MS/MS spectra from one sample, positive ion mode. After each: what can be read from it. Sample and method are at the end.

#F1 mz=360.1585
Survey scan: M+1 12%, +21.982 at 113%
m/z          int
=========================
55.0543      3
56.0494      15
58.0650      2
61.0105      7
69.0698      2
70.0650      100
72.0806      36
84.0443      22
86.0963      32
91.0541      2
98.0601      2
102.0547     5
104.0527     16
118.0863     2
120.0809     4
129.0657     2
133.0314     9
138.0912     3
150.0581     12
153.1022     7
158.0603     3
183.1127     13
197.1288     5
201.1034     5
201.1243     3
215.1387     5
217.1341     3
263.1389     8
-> Ion C15H26N3O5S+, likely [M+H]+ of C15H25N3O5S; structure open. It comes off at 107 s. Collision energy 50.
Fragment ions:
263.1389 C14H19N2O3+ (CH7NO2S lost)
215.1387 C10H19N2O3+
197.1288 C10H17N2O2+
183.1127 C9H15N2O2+
153.1022 C8H13N2O+
150.0581 C5H12NO2S+
133.0314 C5H9O2S+
104.0527 C4H10NS+
102.0547 C4H8NO2+
86.0963 C5H12N+
84.0443 C4H6NO+
72.0806 C4H10N+
70.0650 C4H8N+
61.0105 C2H5S+
56.0494 C3H6N+

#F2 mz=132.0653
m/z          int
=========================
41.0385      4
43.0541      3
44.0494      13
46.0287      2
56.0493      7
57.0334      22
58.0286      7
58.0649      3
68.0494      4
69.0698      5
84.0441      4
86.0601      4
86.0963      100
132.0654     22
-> Composition C5H10NO3+; not identified further. Some main peaks are unassigned, so the spectrum may be mixed. The spectrum may be mixed. It comes off at 107 s. Collision energy 50.

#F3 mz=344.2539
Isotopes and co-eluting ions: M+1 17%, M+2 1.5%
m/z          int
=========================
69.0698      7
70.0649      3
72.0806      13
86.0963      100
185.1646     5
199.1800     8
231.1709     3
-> Tentatively Leu-Ile-Val, CCC(C)C(NC(=O)C(N)CC(C)C)C(=O)NC(C(=O)O)C(C)C or a related isomer (C17H33N3O4, [M+H]+). It comes off at 107 s. Collision energy 50.
Fragment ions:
199.1800 C11H23N2O+
185.1646 C10H21N2O+
86.0963 C5H12N+
72.0806 C4H10N+
69.0698 C5H9+
Ranked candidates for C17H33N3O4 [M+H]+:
Ile-Ile-Val, CCC(C)C(N)C(=O)NC(C(=O)NC(C(=O)O)C(C)C)C(C)CC, p=0.18
Leu-Ile-Val, CCC(C)C(NC(=O)C(N)CC(C)C)C(=O)NC(C(=O)O)C(C)C, p=0.07
Ile-Leu-Val, CCC(C)C(N)C(=O)NC(CC(C)C)C(=O)NC(C(=O)O)C(C)C, p=0.07
Leu-Leu-Val, CC(C)CC(N)C(=O)NC(CC(C)C)C(=O)NC(C(=O)O)C(C)C, p=0.05
something else, p=0.63

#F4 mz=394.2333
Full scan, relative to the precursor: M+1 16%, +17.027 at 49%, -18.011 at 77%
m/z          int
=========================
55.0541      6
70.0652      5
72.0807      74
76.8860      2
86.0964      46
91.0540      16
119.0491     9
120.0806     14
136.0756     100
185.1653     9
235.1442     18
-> Tentatively Tyr-Val-Leu, CC(C)CC(NC(=O)C(NC(=O)C(N)Cc1ccc(O)cc1)C(C)C)C(=O)O or a related isomer (C20H31N3O5, [M+H]+). It comes off at 107 s. Collision energy 50.
Fragment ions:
235.1442 C13H19N2O2+
185.1653 C10H21N2O+
136.0756 C8H10NO+
120.0806 C8H10N+
119.0491 C8H7O+
91.0540 C7H7+
86.0964 C5H12N+
72.0807 C4H10N+
70.0652 C4H8N+
55.0541 C4H7+
Ranked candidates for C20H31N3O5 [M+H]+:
Tyr-Val-Leu, CC(C)CC(NC(=O)C(NC(=O)C(N)Cc1ccc(O)cc1)C(C)C)C(=O)O, p=0.25
Tyr-Val-Ile, CCC(C)C(NC(=O)C(NC(=O)C(N)Cc1ccc(O)cc1)C(C)C)C(=O)O, p=0.07
something else, p=0.68

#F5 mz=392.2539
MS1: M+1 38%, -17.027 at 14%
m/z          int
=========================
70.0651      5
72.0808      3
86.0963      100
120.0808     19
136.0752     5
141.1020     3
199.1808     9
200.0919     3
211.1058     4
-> Tentatively Leu-Leu-Phe, CC(C)CC(N)C(=O)NC(CC(C)C)C(=O)NC(Cc1ccccc1)C(=O)O or a related isomer (C21H33N3O4, [M+H]+). Likely class: Polypeptides. This scan alone may not settle the call. It comes off at 108 s. Collision energy 50.
Fragment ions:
199.1808 C11H23N2O+
136.0752 C8H10NO+
120.0808 C8H10N+
86.0963 C5H12N+
70.0651 C4H8N+
Ranked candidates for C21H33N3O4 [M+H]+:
Leu-Leu-Phe, CC(C)CC(N)C(=O)NC(CC(C)C)C(=O)NC(Cc1ccccc1)C(=O)O, p=0.19
Ile-Leu-Phe, CCC(C)C(N)C(=O)NC(CC(C)C)C(=O)NC(Cc1ccccc1)C(=O)O, p=0.05
Leu-Ile-Phe, CCC(C)C(NC(=O)C(N)CC(C)C)C(=O)NC(Cc1ccccc1)C(=O)O, p=0.04
Ile-Ile-Phe, CCC(C)C(N)C(=O)NC(C(=O)NC(Cc1ccccc1)C(=O)O)C(C)CC, p=0.03
something else, p=0.69

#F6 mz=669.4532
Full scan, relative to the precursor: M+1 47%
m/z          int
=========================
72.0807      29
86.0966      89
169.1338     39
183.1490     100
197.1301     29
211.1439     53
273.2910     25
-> Tentative composition C33H61N6O8+. It comes off at 108 s. Collision energy 50.
Fragment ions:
211.1439 C11H19N2O2+
183.1490 C10H19N2O+
169.1338 C9H17N2O+
86.0966 C5H12N+
72.0807 C4H10N+

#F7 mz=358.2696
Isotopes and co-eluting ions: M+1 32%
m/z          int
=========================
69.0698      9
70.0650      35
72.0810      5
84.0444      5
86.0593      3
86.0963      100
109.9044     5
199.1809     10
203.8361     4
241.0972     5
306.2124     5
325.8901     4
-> Tentatively Ile-Ile-Leu, CCC(C)C(N)C(=O)NC(C(=O)NC(CC(C)C)C(=O)O)C(C)CC or a related isomer (C18H35N3O4, [M+H]+). It comes off at 108 s. Collision energy 50.
Fragment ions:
199.1809 C11H23N2O+
86.0963 C5H12N+
84.0444 C4H6NO+
72.0810 C4H10N+
70.0650 C4H8N+
69.0698 C5H9+

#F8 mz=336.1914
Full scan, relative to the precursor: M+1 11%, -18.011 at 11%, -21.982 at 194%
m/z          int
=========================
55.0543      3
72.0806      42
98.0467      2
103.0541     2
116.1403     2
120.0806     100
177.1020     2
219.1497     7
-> Ion C17H26N3O4+, likely [M+H]+ of C17H25N3O4; structure open. It comes off at 108 s. Collision energy 50.
Fragment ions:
219.1497 C13H19N2O+
120.0806 C8H10N+
72.0806 C4H10N+
Ranked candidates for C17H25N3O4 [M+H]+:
Phe-Val-Ala, CC(NC(=O)C(NC(=O)C(N)Cc1ccccc1)C(C)C)C(=O)O, p=0.30
Val-Phe-Ala, CC(NC(=O)C(Cc1ccccc1)NC(=O)C(N)C(C)C)C(=O)O, p=0.09
Val-Ala-Phe, CC(NC(=O)C(N)C(C)C)C(=O)NC(Cc1ccccc1)C(=O)O, p=0.04
something else, p=0.57

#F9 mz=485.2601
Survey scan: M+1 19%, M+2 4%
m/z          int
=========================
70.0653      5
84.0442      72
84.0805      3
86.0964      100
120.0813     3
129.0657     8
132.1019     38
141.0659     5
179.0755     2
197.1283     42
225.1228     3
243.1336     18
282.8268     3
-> Tentative composition C22H37N4O8+. It comes off at 108 s. Collision energy 50.
Fragment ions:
243.1336 C11H19N2O4+
197.1283 C10H17N2O2+
141.0659 C6H9N2O2+
132.1019 C6H14NO2+
129.0657 C5H9N2O2+
86.0964 C5H12N+
84.0442 C4H6NO+
70.0653 C4H8N+

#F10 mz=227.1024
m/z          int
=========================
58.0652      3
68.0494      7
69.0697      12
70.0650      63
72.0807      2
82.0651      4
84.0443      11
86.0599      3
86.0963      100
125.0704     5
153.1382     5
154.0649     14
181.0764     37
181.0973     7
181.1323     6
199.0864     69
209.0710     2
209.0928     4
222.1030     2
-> Ion C10H15N2O4+, likely [M+H]+ of C10H14N2O4; structure open. Likely class: Carboxylic acids and derivatives. The spectrum may be mixed. It comes off at 109 s. Collision energy 50.
Fragment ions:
181.0973 C9H13N2O2+ (CH2O2 lost)
125.0704 C6H9N2O+
86.0963 C5H12N+
84.0443 C4H6NO+
70.0650 C4H8N+
69.0697 C5H9+
68.0494 C4H6N+

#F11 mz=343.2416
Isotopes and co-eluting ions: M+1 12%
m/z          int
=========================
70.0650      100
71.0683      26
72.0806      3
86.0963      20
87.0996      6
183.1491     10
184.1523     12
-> Tentatively diprotin A, CCC(C)C(N)C(=O)N1CCCC1C(=O)NC(C(=O)O)C(C)CC or a related isomer (C17H31N3O4, [M+H]+). Likely class: Carboxylic acids and derivatives. The selected precursor is its M+1 isotope peak. It comes off at 109 s. Collision energy 50.

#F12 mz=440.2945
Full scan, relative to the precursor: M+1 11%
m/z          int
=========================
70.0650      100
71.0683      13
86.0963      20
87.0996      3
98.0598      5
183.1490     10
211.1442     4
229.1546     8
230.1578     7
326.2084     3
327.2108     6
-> Ion C22H39N4O5+, likely [M+H]+ of C22H38N4O5; structure open. Likely class: Polypeptides. The selected precursor is its M+1 isotope peak. It comes off at 109 s. Collision energy 50.

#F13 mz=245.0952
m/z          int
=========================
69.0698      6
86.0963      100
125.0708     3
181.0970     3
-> Ion C10H17N2O3S+, likely [M+H]+ of C10H16N2O3S; structure open. The spectrum may be mixed. It comes off at 110 s. Collision energy 50.
Fragment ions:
86.0963 C5H12N+
69.0698 C5H9+
Ranked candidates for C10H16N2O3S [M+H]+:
Cyclo(L-Pro-OMet), C[S+]([O-])CCC1NC(=O)C2CCCN2C1=O, p=0.15
something else, p=0.85

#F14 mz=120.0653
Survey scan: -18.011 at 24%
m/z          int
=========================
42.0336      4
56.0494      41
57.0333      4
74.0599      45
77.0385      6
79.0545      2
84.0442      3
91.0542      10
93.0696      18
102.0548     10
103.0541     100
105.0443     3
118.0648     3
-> Composition C4H10NO3+; not identified further. It comes off at 110 s. Collision energy 50.

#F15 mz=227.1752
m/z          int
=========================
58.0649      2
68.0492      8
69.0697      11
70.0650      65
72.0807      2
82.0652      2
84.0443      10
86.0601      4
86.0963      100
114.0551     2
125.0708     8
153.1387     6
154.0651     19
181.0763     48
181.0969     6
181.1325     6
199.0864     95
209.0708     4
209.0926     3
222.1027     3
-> Composition C12H23N2O2+; not identified further. Likely class: Carboxylic acids and derivatives. This scan alone may not settle the call. The spectrum may be mixed. It comes off at 110 s. Collision energy 50.
Fragment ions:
181.1325 C10H17N2O+ (C2H6O lost)
153.1387 C9H17N2+ (C3H6O2 lost)
125.0708 C6H9N2O+
86.0963 C5H12N+
84.0443 C4H6NO+
70.0650 C4H8N+
69.0697 C5H9+
68.0492 C4H6N+

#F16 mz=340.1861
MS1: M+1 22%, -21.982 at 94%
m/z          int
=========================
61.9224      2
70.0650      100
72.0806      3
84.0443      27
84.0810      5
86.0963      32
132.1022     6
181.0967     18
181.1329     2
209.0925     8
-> Tentatively CCC(C)C(NC(=O)C1CCC(=O)N1)C(=O)N1CCCC1C(=O)O or a related isomer (C16H25N3O5, [M+H]+). It comes off at 110 s. Collision energy 50.
Fragment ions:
209.0925 C10H13N2O3+
181.0967 C9H13N2O2+
132.1022 C6H14NO2+
86.0963 C5H12N+
84.0810 C5H10N+
84.0443 C4H6NO+
70.0650 C4H8N+
Ranked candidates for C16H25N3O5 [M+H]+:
CCC(C)C(NC(=O)C1CCC(=O)N1)C(=O)N1CCCC1C(=O)O, p=0.06
CC(C)CC(NC(=O)C1CCCN1C(=O)C1CCC(=O)N1)C(=O)O (in silico), p=0.03
CCC(C)C(NC(=O)C1CCCN1C(=O)C1CCC(=O)N1)C(=O)O (in silico), p=0.03
something else, p=0.88

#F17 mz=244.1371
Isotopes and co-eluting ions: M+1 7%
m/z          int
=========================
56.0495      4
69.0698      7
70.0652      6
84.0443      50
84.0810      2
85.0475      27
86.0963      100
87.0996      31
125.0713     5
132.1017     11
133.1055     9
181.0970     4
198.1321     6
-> Composition C11H19N2O4+; not identified further. The selected precursor is its M+1 isotope peak. It comes off at 110 s. Collision energy 50.

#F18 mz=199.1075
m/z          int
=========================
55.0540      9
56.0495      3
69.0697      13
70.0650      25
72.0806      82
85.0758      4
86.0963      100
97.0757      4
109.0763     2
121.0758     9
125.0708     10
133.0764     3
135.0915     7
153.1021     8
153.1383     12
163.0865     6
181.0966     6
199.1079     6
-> Ion C9H15N2O3+, likely [M+H]+ of C9H14N2O3; structure open. The spectrum may be mixed. It comes off at 110 s. Collision energy 50.
Fragment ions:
199.1079 precursor
181.0966 C9H13N2O2+ (H2O lost)
163.0865 C9H11N2O+ (2 H2O lost)
153.1021 C8H13N2O+ (CH2O2 lost)
135.0915 C8H11N2+ (CH2O2 + H2O lost)
125.0708 C6H9N2O+ (C3H6O2 lost)
121.0758 C7H9N2+ (C2H6O3 lost)
97.0757 C5H9N2+
86.0963 C5H12N+
72.0806 C4H10N+
70.0650 C4H8N+
69.0697 C5H9+
55.0540 C4H7+

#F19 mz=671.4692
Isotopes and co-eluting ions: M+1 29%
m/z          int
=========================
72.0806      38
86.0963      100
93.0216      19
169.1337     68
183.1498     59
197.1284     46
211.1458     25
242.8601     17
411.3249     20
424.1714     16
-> Low-mass fragments fit 169.1337 C9H17N2O+, 86.0963 C5H12N+, 72.0806 C4H10N+. Commonly read as 86.0963 (leucine or isoleucine immonium), though other structures fit. It comes off at 111 s. Collision energy 50.

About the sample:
Species: Escherichia coli
Acquired on: Thermo Orbitrap Exploris 240
Time: 4 h
Dose: 4x MIC
Material: culture supernatant
Strain: clinical isolate
Study: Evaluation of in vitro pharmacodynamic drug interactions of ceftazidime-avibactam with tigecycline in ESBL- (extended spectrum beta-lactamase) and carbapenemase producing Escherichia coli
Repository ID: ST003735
